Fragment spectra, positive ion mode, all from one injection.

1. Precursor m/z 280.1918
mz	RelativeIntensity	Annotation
126.056	0.02
136.112	0.02	C9H14N+ (loss of C7H12O3)
137.098	0.01
149.023	0.03	C8H5O3+ (loss of C8H21N)
150.091	0.08	C9H12NO+ (loss of C7H14O2)
165.086	0.01
194.084	0.03
195.089	0.05	C10H13NO3+•
196.086	0.02
223.075	0.01
224.129	0.31	C12H18NO3+ (loss of C4H8)
224.798	0.02
225.134	0.05
234.145	0.01
266.243	0.01
280.191	1.00	C16H26NO3+ (precursor)
What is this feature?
Ion C16H26NO3+, likely [M+H]+ of C16H25NO3; structure open. A better scan would help confirm this. (p = 0.78). It comes off at 4.4 min.

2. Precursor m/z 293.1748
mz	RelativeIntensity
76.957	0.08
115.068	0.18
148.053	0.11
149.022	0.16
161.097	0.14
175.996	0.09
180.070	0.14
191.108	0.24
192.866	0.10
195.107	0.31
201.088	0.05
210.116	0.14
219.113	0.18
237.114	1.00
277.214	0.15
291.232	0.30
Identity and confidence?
Ion formula probably C17H25O4+. A better scan would help confirm this. It comes off at 4.6 min.

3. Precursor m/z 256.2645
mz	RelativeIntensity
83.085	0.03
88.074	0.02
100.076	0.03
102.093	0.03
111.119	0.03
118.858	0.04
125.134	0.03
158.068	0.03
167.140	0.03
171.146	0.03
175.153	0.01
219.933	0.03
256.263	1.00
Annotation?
Ion formula C16H34NO+; adduct and structure open. A better scan would help confirm this. It comes off at 5.8 min.

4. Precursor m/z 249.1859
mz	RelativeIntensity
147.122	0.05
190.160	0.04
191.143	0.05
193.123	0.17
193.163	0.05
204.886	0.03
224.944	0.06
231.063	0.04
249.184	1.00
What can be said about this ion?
Ion formula probably C16H25O2+. A better scan would help confirm this. It comes off at 4.6 min.

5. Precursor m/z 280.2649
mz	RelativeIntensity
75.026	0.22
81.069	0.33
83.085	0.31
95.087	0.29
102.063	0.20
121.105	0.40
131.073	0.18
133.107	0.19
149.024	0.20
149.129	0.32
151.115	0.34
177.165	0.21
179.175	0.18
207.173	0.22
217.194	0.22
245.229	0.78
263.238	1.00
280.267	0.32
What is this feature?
Ion formula C18H34NO+; adduct and structure open. A better scan would help confirm this. It comes off at 5.5 min.

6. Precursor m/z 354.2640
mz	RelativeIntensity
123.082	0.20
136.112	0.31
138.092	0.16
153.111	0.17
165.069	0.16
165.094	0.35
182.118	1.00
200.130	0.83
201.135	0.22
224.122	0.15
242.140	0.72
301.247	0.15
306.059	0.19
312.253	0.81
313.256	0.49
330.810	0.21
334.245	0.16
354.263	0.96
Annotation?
Ion formula C20H36NO4+; adduct and structure open. It comes off at 4.3 min.

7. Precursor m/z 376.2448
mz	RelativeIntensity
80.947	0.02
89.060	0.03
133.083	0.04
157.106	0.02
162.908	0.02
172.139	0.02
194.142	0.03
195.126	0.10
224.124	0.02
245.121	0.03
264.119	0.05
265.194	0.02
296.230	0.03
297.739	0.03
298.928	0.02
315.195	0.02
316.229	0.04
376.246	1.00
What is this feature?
Ion formula probably C20H35NNaO4+. Another ion of the same compound would help confirm this. It comes off at 5.2 min.

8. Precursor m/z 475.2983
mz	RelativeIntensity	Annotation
115.054	0.07	C9H7+
152.059	0.04
233.036	0.06	C12H10O3P+
251.047	0.95
252.051	0.16
307.112	0.36
308.117	0.04
362.975	0.04
363.173	1.00	C20H28O4P+ (loss of C8H16)
364.174	0.36
365.193	0.06
419.233	0.41	C24H36O4P+ (loss of C4H8)
420.246	0.10
473.346	0.16
475.299	0.11	C28H44O4P+ (precursor)
Identity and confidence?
Ion C28H44O4P+, likely [M+H]+ of C28H43O4P; structure open. Class: Organic phosphoric acids and derivatives. (p = 0.87). It comes off at 4.8 min.
Structure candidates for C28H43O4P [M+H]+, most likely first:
  bis(2,4-ditert-butylphenyl) hydrogen phosphate, CC(C)(C)c1ccc(OP(=O)(O)Oc2ccc(C(C)(C)C)cc2C(C)(C)C)c(C(C)(C)C)c1: 0.30
  bis(2,6-ditert-butylphenyl) hydrogen phosphate, CC(C)(C)c1cccc(C(C)(C)C)c1OP(=O)(O)Oc1c(C(C)(C)C)cccc1C(C)(C)C: 0.07
  CC(C)(C)CC(C)(C)c1ccc(OP(=O)(O)Oc2ccc(C(C)(C)CC(C)(C)C)cc2)cc1: 0.04
  bis(3,5-ditert-butylphenyl) hydrogen phosphate, CC(C)(C)c1cc(OP(=O)(O)Oc2cc(C(C)(C)C)cc(C(C)(C)C)c2)cc(C(C)(C)C)c1: 0.03
  not listed: 0.56

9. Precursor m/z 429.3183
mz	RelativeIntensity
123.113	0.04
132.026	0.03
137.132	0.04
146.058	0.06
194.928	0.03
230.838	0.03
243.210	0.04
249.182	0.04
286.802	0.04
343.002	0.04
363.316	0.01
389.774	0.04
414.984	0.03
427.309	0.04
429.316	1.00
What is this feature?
Ion formula probably C22H46NaO6+. A better scan would help confirm this. It comes off at 4.9 min.

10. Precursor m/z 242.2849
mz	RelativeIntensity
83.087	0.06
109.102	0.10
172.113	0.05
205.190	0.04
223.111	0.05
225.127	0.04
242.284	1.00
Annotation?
Ion formula probably C16H36N+. It comes off at 5.9 min.

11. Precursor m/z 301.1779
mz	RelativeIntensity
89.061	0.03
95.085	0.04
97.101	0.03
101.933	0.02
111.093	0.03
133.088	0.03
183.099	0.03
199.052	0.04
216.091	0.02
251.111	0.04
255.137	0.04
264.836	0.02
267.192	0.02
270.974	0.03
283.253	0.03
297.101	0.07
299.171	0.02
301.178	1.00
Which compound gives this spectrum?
Ion formula probably C17H26NaO3+. Another ion of the same compound would help confirm this. It comes off at 4.2 min.

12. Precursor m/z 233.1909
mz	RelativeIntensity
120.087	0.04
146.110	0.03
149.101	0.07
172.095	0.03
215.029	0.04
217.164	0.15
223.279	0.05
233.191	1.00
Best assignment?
Ion formula C16H25O+; adduct and structure open. A better scan would help confirm this. It comes off at 4.7 min.

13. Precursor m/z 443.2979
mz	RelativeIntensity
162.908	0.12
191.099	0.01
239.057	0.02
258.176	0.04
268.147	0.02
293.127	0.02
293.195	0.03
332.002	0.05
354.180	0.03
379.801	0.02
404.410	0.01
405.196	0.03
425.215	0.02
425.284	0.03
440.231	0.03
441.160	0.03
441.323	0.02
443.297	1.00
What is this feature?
Ion formula probably C22H44NaO7+. Another ion of the same compound would help confirm this. It comes off at 4.6 min.

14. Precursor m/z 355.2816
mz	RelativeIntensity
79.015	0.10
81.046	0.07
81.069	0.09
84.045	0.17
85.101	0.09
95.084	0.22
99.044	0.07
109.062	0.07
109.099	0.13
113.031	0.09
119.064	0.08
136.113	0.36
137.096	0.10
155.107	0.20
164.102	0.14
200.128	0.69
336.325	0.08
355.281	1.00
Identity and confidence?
Ion formula probably C21H39O4+. A better scan would help confirm this. It comes off at 5.2 min.

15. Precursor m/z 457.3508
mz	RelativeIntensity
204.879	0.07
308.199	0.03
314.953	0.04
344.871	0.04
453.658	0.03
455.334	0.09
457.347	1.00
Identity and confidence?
Ion formula probably C24H50NaO6+. Another ion of the same compound would help confirm this. It comes off at 5.7 min.

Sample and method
Mass spectrometer: maXis
Run details: run type: blank
Title: AMG 500 09202016
